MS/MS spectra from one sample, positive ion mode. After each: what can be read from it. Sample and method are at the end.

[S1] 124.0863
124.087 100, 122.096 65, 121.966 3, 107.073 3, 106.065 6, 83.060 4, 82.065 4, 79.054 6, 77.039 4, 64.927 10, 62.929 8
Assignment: By mass alone: 83.060 C4H7N2+, 82.065 C5H8N+, 79.054 C6H7+, 77.039 C6H5+. RT 1483 s.

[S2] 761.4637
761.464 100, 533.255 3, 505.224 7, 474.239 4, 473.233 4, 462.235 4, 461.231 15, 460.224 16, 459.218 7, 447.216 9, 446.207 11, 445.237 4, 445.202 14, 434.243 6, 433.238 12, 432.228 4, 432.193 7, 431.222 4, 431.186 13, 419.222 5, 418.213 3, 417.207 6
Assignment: Not annotated. RT 1483 s.

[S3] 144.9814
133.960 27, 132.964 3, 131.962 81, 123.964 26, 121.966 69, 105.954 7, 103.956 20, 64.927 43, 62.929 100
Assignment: Likely inorganic or metal-containing ion. (p = 0.80). RT 1483 s.

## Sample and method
Species: Pseudo-nitzschia multistriata
MS platform: Bruker Daltonics maXis series
Preparation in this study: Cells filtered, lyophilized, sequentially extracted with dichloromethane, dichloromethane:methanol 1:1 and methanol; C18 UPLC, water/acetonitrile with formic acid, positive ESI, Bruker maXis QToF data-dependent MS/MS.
Material: cell pellet endo-metabolites
Medium: artificial sea water
Data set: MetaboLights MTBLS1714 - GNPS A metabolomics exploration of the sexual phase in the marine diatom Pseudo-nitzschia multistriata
Keywords: GNPS Metabolomics MetaboLights
